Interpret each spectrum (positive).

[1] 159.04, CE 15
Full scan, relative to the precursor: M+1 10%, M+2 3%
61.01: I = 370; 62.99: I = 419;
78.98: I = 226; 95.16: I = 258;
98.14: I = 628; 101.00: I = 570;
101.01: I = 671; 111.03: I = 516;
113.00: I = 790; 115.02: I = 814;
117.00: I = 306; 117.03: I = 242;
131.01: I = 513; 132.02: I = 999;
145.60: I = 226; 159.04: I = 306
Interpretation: Ion formula probably C10H7O2+. This spectrum alone may not be enough to confirm it. Observed at 11.8 min.

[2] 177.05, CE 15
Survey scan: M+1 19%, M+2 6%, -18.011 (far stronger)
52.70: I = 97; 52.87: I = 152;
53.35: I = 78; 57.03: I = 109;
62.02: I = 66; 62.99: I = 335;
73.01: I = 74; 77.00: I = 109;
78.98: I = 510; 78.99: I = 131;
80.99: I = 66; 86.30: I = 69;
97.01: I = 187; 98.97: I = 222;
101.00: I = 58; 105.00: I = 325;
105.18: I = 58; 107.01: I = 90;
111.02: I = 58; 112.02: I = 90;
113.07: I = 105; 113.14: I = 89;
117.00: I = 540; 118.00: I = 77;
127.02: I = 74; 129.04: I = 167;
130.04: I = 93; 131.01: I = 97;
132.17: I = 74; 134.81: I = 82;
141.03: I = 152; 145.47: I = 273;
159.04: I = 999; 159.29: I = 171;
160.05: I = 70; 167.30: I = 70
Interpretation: Ion formula probably C10H9O3+. This spectrum alone may not be enough to confirm it. Observed at 12.0 min.

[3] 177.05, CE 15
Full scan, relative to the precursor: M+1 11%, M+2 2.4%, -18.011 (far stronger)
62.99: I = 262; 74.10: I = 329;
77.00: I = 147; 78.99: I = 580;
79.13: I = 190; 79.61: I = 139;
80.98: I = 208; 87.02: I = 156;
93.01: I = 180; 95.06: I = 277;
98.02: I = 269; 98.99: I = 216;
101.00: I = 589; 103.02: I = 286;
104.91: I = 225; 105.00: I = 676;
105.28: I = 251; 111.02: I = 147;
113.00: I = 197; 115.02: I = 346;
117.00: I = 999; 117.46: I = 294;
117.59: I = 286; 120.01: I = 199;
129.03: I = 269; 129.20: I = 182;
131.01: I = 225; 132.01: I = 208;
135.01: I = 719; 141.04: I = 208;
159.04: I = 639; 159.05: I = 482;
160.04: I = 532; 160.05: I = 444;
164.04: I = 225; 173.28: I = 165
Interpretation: Ion formula probably C10H9O3+. This spectrum alone may not be enough to confirm it. Observed at 12.2 min.

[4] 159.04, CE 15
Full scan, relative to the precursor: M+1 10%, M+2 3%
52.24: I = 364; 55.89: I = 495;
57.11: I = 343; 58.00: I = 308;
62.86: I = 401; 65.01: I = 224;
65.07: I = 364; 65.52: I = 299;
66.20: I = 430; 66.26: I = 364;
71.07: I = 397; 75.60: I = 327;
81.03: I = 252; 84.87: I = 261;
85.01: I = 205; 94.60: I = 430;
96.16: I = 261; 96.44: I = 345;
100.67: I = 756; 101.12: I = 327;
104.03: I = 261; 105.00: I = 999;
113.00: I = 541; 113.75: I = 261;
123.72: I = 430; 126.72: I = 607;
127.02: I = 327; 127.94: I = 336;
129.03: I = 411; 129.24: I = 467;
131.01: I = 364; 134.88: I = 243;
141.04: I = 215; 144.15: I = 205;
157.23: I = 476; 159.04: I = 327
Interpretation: Ion formula probably C10H7O2+. This spectrum alone may not be enough to confirm it. Observed at 12.3 min.

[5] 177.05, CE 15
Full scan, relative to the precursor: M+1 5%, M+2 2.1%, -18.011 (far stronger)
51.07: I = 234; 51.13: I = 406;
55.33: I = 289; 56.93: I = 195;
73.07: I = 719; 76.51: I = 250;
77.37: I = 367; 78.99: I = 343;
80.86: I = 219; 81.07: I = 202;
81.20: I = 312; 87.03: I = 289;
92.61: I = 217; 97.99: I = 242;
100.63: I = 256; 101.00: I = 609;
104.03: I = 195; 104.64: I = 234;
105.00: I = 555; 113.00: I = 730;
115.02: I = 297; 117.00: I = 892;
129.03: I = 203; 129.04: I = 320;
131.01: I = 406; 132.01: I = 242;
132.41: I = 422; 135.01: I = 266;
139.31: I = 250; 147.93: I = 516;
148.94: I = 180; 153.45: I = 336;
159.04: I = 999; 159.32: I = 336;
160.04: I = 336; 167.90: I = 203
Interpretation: Ion formula probably C10H9O3+. This spectrum alone may not be enough to confirm it. Observed at 12.4 min.

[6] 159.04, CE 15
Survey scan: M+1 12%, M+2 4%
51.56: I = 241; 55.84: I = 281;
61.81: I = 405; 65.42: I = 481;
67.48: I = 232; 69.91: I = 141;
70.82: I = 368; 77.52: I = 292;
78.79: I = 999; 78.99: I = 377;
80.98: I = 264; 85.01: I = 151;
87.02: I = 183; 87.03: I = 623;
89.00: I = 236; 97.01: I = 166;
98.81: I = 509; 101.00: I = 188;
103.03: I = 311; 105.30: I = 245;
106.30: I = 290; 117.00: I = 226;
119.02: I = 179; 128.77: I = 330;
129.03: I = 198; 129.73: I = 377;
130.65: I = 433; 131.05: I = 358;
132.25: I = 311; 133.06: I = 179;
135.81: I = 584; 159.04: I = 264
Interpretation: Ion formula probably C10H7O2+. This spectrum alone may not be enough to confirm it. Observed at 12.8 min.

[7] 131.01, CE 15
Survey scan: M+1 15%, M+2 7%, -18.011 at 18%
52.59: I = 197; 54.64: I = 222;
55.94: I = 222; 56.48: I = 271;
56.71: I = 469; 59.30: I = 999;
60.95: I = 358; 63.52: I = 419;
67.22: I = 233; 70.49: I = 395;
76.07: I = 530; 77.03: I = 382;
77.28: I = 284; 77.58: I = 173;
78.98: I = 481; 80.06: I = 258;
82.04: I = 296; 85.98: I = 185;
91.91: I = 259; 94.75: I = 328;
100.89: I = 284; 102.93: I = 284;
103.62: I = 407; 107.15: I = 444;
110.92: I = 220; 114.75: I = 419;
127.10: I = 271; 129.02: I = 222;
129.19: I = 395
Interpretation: Ion formula probably C8H3O2+. This ion alone may not settle the call. Observed at 13.1 min.

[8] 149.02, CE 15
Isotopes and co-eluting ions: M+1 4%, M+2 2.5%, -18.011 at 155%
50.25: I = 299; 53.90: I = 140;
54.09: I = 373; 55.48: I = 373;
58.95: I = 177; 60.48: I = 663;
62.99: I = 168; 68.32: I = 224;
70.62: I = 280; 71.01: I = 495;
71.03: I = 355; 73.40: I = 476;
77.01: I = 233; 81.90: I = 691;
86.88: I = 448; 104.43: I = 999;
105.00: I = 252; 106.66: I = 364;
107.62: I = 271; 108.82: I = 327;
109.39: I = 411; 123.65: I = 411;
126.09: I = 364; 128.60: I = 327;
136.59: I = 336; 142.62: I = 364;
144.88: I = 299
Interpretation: Ion formula probably C8H5O3+. This scan alone may not settle the call. Observed at 13.1 min.

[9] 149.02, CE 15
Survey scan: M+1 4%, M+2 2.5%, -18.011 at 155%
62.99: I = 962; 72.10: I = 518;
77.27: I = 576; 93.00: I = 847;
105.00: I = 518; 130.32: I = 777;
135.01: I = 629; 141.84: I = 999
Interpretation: Ion formula probably C8H5O3+. This scan alone may not settle the call. Observed at 13.1 min.

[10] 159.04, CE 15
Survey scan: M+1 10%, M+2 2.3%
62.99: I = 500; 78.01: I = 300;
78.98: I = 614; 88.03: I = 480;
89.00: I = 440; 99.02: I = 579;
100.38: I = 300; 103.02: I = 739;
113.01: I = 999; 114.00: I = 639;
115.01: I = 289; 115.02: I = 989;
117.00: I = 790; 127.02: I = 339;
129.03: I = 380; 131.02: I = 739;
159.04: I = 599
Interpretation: Ion formula probably C10H7O2+. This spectrum alone may not be enough to confirm it. Observed at 13.2 min.

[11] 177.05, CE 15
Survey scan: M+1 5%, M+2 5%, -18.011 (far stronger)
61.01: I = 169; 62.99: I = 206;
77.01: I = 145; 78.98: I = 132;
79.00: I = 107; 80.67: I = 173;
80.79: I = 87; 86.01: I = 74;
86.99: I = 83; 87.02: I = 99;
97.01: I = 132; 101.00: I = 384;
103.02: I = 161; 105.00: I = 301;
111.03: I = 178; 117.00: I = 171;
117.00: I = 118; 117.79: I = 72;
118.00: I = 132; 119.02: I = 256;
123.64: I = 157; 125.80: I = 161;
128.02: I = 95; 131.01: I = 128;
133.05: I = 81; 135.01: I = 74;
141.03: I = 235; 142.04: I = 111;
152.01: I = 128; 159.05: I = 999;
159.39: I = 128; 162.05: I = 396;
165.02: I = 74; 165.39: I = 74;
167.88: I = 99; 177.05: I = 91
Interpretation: Ion formula probably C10H9O3+. This spectrum alone may not be enough to confirm it. Observed at 13.4 min.

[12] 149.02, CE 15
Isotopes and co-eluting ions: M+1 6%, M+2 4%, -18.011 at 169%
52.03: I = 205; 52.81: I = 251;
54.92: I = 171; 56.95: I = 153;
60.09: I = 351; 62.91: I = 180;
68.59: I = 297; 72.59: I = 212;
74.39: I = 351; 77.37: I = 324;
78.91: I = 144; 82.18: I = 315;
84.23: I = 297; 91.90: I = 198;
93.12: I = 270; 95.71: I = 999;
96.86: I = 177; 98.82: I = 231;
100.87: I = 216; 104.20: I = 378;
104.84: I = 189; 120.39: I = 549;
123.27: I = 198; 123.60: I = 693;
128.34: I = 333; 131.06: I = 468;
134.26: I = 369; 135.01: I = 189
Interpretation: Ion formula probably C8H5O3+. This spectrum alone may not be enough to confirm it. Observed at 13.5 min.

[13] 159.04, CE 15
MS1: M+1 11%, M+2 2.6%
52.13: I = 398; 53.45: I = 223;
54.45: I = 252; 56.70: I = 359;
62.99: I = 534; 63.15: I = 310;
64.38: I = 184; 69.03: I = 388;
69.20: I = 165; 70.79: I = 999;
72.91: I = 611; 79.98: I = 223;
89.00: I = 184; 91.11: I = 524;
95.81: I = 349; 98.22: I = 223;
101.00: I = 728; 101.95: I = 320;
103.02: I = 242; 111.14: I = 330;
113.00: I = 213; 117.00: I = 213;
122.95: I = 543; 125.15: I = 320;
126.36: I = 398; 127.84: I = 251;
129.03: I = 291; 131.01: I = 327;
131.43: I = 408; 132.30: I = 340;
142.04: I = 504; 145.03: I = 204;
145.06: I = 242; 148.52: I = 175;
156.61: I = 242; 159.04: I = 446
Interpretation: Ion formula probably C10H7O2+. This spectrum alone may not be enough to confirm it. Observed at 13.5 min.

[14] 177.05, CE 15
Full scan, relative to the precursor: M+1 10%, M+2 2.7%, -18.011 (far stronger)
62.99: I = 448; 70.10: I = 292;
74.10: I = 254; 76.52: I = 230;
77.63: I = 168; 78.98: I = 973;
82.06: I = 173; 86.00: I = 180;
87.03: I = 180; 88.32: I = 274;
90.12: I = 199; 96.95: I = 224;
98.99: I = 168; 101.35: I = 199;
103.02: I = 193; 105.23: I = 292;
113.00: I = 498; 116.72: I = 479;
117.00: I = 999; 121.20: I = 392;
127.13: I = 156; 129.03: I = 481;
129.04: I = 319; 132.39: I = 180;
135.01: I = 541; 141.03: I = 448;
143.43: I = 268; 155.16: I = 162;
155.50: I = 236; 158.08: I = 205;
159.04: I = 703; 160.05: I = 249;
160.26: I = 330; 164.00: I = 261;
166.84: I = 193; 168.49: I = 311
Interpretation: Ion formula probably C10H9O3+. This spectrum alone may not be enough to confirm it. Observed at 13.5 min.

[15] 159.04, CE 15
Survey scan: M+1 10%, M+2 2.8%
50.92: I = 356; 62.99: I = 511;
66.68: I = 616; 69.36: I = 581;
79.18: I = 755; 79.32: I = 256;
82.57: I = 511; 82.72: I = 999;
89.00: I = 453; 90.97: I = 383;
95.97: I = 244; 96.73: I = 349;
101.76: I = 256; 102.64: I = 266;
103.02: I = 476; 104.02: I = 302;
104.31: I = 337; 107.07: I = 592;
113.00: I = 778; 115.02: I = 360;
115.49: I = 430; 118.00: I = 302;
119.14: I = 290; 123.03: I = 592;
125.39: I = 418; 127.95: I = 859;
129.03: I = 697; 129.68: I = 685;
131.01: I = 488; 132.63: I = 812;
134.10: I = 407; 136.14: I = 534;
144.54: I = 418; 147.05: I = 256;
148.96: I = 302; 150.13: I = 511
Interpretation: Ion formula probably C10H7O2+. This spectrum alone may not be enough to confirm it. Observed at 13.8 min.

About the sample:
Acquired on: Waters SYNAPT G2-S
